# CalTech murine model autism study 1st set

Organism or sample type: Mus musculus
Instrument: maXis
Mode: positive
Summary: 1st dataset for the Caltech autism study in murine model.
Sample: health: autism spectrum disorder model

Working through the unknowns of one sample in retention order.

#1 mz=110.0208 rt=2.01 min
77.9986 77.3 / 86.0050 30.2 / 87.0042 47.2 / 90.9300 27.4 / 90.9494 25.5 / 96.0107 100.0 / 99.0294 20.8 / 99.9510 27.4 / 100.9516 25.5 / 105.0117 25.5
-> Likely magnesium adduct ion: MgC2H4N3O+. A better scan would help confirm this.

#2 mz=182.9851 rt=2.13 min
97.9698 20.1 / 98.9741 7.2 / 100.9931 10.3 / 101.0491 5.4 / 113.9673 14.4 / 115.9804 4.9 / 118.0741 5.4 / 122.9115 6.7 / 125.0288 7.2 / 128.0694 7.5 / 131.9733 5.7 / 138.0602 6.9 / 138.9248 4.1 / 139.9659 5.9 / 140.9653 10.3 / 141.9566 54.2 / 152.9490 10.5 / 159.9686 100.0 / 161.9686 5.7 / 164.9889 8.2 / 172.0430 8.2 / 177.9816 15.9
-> Likely inorganic or metal-containing ion.

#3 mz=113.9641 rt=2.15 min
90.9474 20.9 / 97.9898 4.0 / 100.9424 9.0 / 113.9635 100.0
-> Likely iron adduct ion: FeC2H4NO+. A better scan would help confirm this.

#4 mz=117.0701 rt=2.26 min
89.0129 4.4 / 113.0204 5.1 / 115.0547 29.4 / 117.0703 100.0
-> Ion formula C9H9+; adduct and structure open.

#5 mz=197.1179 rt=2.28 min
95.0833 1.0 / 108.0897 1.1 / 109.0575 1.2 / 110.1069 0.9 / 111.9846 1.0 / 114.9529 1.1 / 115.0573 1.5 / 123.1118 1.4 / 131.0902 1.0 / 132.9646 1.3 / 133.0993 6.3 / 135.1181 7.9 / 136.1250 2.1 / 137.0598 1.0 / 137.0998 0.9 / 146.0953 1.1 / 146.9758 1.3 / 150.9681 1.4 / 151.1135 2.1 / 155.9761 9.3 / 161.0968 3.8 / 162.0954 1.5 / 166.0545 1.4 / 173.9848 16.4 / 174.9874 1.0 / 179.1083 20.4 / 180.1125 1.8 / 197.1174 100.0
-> Ion formula C11H17O3+; adduct and structure open. A better scan would help confirm this.

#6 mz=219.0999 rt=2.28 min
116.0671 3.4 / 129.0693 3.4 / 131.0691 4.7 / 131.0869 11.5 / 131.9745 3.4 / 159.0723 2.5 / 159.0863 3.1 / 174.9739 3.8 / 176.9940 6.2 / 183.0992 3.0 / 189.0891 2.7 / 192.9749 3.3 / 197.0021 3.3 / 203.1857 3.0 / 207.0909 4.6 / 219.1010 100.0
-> Best ion formula, uncertain: C13H15O3+. A better scan would help confirm this.

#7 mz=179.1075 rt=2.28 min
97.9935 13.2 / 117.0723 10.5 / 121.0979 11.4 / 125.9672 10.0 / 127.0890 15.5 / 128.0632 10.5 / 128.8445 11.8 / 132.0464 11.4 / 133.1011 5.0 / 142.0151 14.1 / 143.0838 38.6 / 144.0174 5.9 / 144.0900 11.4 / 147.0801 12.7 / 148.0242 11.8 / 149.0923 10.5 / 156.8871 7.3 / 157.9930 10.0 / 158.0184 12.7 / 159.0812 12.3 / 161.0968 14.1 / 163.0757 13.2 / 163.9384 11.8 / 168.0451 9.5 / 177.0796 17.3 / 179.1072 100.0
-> Ion C11H15O2+, likely [M+H]+ of C11H14O2; structure open.

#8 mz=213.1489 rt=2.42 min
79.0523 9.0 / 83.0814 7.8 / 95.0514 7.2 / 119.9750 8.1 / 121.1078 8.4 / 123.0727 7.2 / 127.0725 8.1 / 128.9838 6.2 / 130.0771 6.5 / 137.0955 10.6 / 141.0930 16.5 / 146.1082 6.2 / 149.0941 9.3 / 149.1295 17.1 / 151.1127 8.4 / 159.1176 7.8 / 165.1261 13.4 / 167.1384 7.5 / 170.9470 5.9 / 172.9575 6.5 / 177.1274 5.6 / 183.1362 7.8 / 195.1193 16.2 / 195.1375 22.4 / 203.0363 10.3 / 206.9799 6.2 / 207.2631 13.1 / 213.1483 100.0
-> Ion formula C12H21O3+; adduct and structure open.

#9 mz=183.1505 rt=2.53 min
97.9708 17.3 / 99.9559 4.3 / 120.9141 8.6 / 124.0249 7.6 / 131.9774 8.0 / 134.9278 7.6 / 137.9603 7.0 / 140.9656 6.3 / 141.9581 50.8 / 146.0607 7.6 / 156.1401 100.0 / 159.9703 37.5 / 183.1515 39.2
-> Ion formula C10H19N2O+; adduct and structure open. A better scan would help confirm this. Much of the strong signal is not assigned to this ion.

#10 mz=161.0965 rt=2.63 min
105.0399 4.7 / 105.0665 5.7 / 115.0518 3.0 / 117.0704 4.0 (C9H9+ (C2H4O lost)) / 125.9629 4.3 / 128.0612 16.2 / 129.0710 96.1 (C10H9+ (CH4O lost)) / 130.0754 5.7 / 131.0126 2.2 / 131.0868 43.6 / 132.0863 4.3 / 133.0661 4.0 / 136.0112 7.8 / 136.9518 3.7 / 143.0846 5.5 (C11H11+ (H2O lost)) / 147.0416 4.3 / 161.0967 100.0 (C11H13O+ precursor)
-> Ion C11H13O+, likely [M+H]+ of C11H12O; structure open. A better scan would help confirm this.
Structure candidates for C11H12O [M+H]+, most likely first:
- 1-methoxy-6-methyl-1H-indene, COC1C=Cc2ccc(C)cc21: 0.14
- 2-(2,3-dihydro-1H-inden-4-yl)oxirane, c1cc2c(c(C3CO3)c1)CCC2: 0.03
- not listed: 0.83

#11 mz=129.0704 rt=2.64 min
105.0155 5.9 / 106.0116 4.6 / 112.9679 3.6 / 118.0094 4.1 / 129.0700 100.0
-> Best ion formula, uncertain: C10H9+. A better scan would help confirm this.

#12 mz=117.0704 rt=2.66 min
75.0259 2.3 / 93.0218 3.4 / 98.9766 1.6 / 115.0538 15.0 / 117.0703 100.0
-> Ion formula C9H9+; adduct and structure open.

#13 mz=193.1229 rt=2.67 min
105.0667 5.0 / 106.0714 4.5 / 119.0891 4.1 / 120.0256 5.7 / 128.0646 19.2 / 131.0849 32.3 (C10H11+ (C2H6O2 lost)) / 132.0794 4.8 / 132.9713 6.6 / 134.9745 4.3 / 135.0446 10.9 (C8H7O2+ (C4H10 lost)) / 143.0851 100.0 (C11H11+ (CH6O2 lost)) / 144.0885 16.1 / 146.0794 7.0 / 148.0703 6.3 / 152.9898 3.8 / 155.0652 3.2 / 156.0653 5.2 / 161.0979 25.1 / 162.0979 5.2 / 164.9842 3.4 / 168.9429 3.4 / 193.1197 13.4 (C12H17O2+ precursor)
-> Ion formula C12H17O2+; adduct and structure open. A better scan would help confirm this.

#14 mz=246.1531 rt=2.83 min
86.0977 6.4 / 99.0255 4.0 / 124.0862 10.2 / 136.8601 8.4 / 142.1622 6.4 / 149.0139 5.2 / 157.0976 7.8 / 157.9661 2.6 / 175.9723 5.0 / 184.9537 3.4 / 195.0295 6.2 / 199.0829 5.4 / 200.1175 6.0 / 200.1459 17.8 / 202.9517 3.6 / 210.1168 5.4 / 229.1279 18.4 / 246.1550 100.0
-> Neutral losses: CH2O2 to 200.1459. Fragments with one fitting formula: 86.0977 C5H12N+. Often a marker: 86.0977 (leucine or isoleucine immonium); isomers are possible.

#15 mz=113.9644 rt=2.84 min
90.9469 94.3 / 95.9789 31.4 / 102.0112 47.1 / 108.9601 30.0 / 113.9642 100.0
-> Likely inorganic or metal-containing ion. A better scan would help confirm this.

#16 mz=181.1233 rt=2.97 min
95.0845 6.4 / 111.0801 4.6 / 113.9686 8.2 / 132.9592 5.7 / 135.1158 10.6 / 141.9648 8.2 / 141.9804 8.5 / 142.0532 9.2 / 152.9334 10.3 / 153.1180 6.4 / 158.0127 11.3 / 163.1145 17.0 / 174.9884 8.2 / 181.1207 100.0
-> Ion C11H17O2+, likely [M+H]+ of C11H16O2; structure open.

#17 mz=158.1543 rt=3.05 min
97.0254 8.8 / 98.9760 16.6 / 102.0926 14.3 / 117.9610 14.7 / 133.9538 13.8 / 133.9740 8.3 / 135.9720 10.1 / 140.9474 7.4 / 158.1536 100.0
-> Best ion formula, uncertain: C9H20NO+.

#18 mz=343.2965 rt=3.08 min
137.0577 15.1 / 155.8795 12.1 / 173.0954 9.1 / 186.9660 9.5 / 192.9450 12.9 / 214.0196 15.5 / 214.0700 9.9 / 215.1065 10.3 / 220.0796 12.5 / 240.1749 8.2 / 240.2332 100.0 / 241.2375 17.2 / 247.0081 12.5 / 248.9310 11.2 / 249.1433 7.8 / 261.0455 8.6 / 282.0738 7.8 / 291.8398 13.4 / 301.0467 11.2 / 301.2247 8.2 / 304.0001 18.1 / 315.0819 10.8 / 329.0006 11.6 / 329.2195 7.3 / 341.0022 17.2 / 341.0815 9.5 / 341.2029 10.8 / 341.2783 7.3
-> Best ion formula, uncertain: C19H39N2O3+. Much of the strong signal is not assigned to this ion.

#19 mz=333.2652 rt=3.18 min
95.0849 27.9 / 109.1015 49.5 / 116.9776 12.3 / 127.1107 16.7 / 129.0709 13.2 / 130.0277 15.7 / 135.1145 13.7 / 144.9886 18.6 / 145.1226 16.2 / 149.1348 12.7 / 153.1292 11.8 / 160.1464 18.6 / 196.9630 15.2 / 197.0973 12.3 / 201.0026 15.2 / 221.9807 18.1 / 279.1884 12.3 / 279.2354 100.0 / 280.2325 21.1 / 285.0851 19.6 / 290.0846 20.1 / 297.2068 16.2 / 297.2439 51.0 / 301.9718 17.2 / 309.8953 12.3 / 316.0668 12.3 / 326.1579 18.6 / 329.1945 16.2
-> Ion formula C18H37O5+; adduct and structure open. A better scan would help confirm this. Much of the strong signal is not assigned to this ion.
